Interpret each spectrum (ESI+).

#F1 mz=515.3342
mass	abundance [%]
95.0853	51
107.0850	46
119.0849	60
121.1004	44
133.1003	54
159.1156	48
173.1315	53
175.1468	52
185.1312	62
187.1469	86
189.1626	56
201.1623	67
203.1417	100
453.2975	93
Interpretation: Fragments with one fitting formula: 107.0850 C8H11+, 95.0853 C7H11+. Retention 278 s.

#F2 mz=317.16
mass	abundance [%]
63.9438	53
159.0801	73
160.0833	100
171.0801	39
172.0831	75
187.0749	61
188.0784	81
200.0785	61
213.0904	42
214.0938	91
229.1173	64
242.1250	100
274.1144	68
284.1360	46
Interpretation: Unassigned. Retention 280 s.

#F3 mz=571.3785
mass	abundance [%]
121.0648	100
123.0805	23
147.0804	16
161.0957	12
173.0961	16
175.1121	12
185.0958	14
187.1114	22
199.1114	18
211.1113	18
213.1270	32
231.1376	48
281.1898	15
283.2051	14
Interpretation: Fragments with one fitting formula: 123.0805 C8H11O+, 121.0648 C8H9O+. Retention 286 s.

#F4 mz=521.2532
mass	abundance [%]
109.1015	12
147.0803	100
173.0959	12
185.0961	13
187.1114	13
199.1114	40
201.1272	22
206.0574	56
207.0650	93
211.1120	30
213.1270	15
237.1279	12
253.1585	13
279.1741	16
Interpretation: Fragments with one fitting formula: 109.1015 C8H13+. Retention 289 s.

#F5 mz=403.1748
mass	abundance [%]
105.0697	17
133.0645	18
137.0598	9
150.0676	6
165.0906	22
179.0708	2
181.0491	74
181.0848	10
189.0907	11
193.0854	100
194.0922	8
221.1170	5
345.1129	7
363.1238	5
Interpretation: Fragments with one fitting formula: 105.0697 C8H9+. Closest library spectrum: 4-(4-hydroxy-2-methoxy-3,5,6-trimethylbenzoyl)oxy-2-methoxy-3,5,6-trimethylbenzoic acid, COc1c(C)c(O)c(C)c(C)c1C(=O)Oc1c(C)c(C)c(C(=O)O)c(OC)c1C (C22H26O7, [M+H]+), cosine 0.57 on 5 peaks; too weak to name it. Retention 290 s.

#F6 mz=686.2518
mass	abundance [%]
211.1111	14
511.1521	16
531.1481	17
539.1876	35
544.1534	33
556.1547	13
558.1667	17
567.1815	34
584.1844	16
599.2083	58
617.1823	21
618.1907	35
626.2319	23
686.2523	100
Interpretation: No annotation. Retention 293 s.

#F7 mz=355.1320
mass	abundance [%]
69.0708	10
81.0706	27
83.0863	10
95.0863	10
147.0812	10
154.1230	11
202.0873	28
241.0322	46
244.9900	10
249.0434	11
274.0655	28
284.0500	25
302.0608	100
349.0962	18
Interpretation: Fragments with one fitting formula: 154.1230 C9H16NO+. Retention 294 s.

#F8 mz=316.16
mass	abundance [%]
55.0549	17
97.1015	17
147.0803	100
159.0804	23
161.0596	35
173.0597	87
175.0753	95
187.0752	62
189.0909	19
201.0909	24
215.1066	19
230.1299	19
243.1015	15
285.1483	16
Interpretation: Probably not a sample metabolite as such: calcium adduct ion, CaC12H28N4OS+. Retention 296 s.

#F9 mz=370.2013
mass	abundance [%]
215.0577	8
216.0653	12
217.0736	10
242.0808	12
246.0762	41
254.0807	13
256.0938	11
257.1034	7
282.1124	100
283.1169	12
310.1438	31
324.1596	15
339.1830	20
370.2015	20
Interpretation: No annotation. Retention 296 s.

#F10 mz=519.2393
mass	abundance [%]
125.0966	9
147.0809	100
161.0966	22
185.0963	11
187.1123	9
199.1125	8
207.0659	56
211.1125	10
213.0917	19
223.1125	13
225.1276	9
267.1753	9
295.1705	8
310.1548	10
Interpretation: Fragments with one fitting formula: 125.0966 C8H13O+. Retention 303 s.

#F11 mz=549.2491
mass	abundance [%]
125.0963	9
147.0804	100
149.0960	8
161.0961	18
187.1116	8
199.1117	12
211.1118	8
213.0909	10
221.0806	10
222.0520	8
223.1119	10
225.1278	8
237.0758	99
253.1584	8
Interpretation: Fragments with one fitting formula: 149.0960 C10H13O+, 125.0963 C8H13O+. Retention 305 s.

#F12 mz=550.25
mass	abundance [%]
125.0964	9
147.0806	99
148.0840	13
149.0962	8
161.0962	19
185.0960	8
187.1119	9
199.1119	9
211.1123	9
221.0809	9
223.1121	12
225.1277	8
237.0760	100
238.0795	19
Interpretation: Fragments with one fitting formula: 149.0962 C10H13O+, 125.0964 C8H13O+. Retention 305 s.

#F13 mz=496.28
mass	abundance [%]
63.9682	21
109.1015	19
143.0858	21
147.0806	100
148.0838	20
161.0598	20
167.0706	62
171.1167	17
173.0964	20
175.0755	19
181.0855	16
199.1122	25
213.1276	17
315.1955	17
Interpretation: Fragments with one fitting formula: 171.1167 C13H15+, 167.0706 C9H11O3+, 143.0858 C11H11+, 109.1015 C8H13+. Retention 305 s.

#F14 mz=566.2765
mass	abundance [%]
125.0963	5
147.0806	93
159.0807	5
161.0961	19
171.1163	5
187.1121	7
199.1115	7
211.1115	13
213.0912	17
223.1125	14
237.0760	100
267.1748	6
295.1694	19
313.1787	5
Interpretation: No annotation. Retention 306 s.

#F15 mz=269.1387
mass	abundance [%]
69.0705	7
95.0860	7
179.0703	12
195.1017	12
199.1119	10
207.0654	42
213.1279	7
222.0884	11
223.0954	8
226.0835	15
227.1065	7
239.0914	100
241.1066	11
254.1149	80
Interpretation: Fragments with one fitting formula: 95.0860 C7H11+, 69.0705 C5H9+. Retention 306 s.

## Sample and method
Species: Euphorbiaceae
Instrument: Q-Exactive Plus
Preparation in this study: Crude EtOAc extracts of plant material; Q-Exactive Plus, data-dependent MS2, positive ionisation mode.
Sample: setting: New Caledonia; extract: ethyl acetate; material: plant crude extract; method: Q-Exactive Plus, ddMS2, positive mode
Data set: New Caledonian Euphorbiaceae part1
Keywords: euphorbiaceae, new-caledonia
